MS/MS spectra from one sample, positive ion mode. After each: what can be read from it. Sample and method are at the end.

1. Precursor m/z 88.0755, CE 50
88.0755;999 [C4H10NO+ (precursor)]
70.0652;397 [C4H8N+ (H2O lost)]
43.0179;165 [C2H3O+ (C2H7N lost)]
46.0651;159 [C2H8N+ (C2H2O lost)]
ID: C4H10NO+; most likely C4H9NO as [M+H]+. No structure assigned. Confidence 0.88. Elutes at 118 s.
Structure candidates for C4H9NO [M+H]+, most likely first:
- 2-(1-Aziridinyl)ethanol, OCCN1CC1, p=0.32
- 3-aminobut-3-en-2-ol, C=C(N)C(C)O, p=0.04
- none of these, p=0.64

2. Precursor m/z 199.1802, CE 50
74.0963;999 [C4H12N+]
100.0758;230 [C5H10NO+ (C6H13N lost)]
134.1624;202
60.0573;193
ID: Best ion formula, uncertain: C11H23N2O+. Likely class: Organic carbonic acids and derivatives. Confidence 0.56. Elutes at 119 s.
Structure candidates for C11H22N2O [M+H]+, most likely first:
- 3-cyclohexyl-1,1-diethylurea, CCN(CC)C(=O)NC1CCCCC1, p=0.37
- none of these, p=0.63

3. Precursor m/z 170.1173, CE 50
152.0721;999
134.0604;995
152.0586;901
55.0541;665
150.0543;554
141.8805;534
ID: Best ion formula, uncertain: C9H16NO2+. Much of the strong signal is not assigned to this ion. The spectrum may be mixed. Elutes at 119 s.

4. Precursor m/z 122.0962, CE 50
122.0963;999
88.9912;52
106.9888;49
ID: The ion is C8H12N+. A better scan would help confirm this. Elutes at 120 s.

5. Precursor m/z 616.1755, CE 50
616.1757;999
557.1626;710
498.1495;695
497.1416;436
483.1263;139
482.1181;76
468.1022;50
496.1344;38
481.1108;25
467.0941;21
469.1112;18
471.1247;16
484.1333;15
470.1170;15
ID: Candidate ion formulas, none certain: C28H30N3O13+ (score 0.08, explains 98%). Elutes at 120 s.

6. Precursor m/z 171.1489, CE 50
46.0652;999 [C2H8N+]
89.0711;910 [C3H9N2O+ (C6H10 lost)]
72.0445;655 [C3H6NO+ (C6H13N lost)]
55.0544;446 [C4H7+]
171.1503;440 [C9H19N2O+ (precursor)]
100.0751;256 [C5H10NO+ (C4H9N lost)]
162.0074;214
89.0647;190
ID: [M+H]+ of C9H18N2O, probably 3-Cyclohexyl-1,1-dimethylurea, CN(C)C(=O)NC1CCCCC1. Likely class: Organic carbonic acids and derivatives. Confidence 0.89. Elutes at 120 s.
Structure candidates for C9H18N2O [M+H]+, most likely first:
- 3-Cyclohexyl-1,1-dimethylurea, CN(C)C(=O)NC1CCCCC1, p=0.89
- none of these, p=0.11

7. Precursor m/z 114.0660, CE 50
114.0664;999 [C4H8N3O+ (precursor)]
44.0494;935 [C2H6N+ (C2H2N2O lost)]
68.0494;96
63.0124;64
ID: C4H8N3O+; most likely C4H7N3O as [M+H]+. No structure assigned. Confidence 0.85. Elutes at 120 s.
Structure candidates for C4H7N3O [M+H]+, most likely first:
- Creatinine, CN1CC(=O)NC1=N, p=0.37
- none of these, p=0.63

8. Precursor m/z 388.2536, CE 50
58.0051;999
89.0593;949 [C4H9O2+ from *CCOCCO]
95.9557;758
92.9971;729
122.0926;661
ID: [M+NH4]+ of C16H34O9, probably Octaethylene glycol, OCCOCCOCCOCCOCCOCCOCCOCCO. Confidence 0.83. Elutes at 120 s.
Structure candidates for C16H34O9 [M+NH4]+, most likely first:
- Octaethylene glycol, OCCOCCOCCOCCOCCOCCOCCOCCO, p=0.83
- none of these, p=0.17

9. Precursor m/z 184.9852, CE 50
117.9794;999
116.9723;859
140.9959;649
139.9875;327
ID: Likely inorganic or metal-containing ion. Confidence 0.65. Elutes at 121 s.

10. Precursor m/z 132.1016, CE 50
86.0963;999 [C5H12N+ (CH2O2 lost)]
69.0701;113 [C5H9+ (CH5NO2 lost)]
88.0761;96 [C4H10NO+ (C2H4O lost)]
116.0880;68
ID: C6H14NO2+; most likely C6H13NO2 as [M+H]+. No structure assigned. Likely class: Carboxylic acids and derivatives. Confidence 0.85. Elutes at 121 s.
Structure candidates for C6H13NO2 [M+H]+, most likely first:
- Leucine, CC(C)CC(N)C(=O)O, p=0.35
- Isoleucine, CCC(C)C(N)C(=O)O, p=0.07
- Norleucine, CCCCC(N)C(=O)O, p=0.05
- none of these, p=0.53

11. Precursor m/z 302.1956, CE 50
102.0912;999 [C5H12NO+]
81.0699;217 [C6H9+]
302.1965;211 [C15H28NO5+ (precursor)]
123.1171;194 [C9H15+]
84.0809;175 [C5H10N+]
128.1068;79 [C7H14NO+]
151.0107;73
67.0541;68 [C5H7+]
ID: Tentatively CC1(C)CC(OC(=O)CCC(=O)O)CC(C)(C)N1CCO (C15H27NO5, [M+H]+). Confidence 0.64. Elutes at 121 s.
Structure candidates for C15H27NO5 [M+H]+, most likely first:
- CC1(C)CC(OC(=O)CCC(=O)O)CC(C)(C)N1CCO, p=0.64
- CC1(C)CC(O)CC(C)(C)N1CCOC(=O)CCC(=O)O, p=0.05
- CCON1C(C)(C)CC(OC(=O)CCC(=O)O)CC1(C)C, p=0.04
- CC(O)N1C(C)(C)CC(OC(=O)CCC(=O)O)CC1(C)C, p=0.03
- none of these, p=0.24

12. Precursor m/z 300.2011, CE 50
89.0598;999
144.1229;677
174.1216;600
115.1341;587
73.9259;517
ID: Best ion formula, uncertain: C12H30NO7+. Another ion of the same compound would help confirm this. Much of the strong signal is not assigned to this ion. Elutes at 121 s.

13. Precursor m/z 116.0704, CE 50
70.0650;999 [C4H8N+ (CH2O2 lost)]
116.0708;357 [C5H10NO2+ (precursor)]
82.0240;121
ID: C5H10NO2+; most likely C5H9NO2 as [M+H]+. No structure assigned. A better scan would help confirm this. Confidence 0.79. Elutes at 122 s.
Structure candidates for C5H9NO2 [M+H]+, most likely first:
- Proline, O=C(O)C1CCCN1, p=0.33
- none of these, p=0.67

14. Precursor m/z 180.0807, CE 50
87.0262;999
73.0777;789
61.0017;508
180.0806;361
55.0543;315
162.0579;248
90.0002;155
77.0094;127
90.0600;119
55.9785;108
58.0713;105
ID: Best ion formula, uncertain: C13H10N+. May be an in-source fragment. Much of the strong signal is not assigned to this ion. Elutes at 122 s.

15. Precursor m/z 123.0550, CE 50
123.0552;999 [C6H7N2O+ (precursor)]
80.0492;210 [C5H6N+ (HNCO lost)]
96.0444;55 [C5H6NO+ (HCN lost)]
78.0337;25 [C5H4N+ (CH3NO lost)]
ID: [M+H]+ of C6H6N2O; probably Nicotinamide, NC(=O)c1cccnc1 or a near isomer. Likely class: Pyridines and derivatives. Confidence 0.73. Elutes at 122 s.
Structure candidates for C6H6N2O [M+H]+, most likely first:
- Nicotinamide, NC(=O)c1cccnc1, p=0.45
- none of these, p=0.55

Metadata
Acquired on: Thermo Orbitrap Exploris 240
Run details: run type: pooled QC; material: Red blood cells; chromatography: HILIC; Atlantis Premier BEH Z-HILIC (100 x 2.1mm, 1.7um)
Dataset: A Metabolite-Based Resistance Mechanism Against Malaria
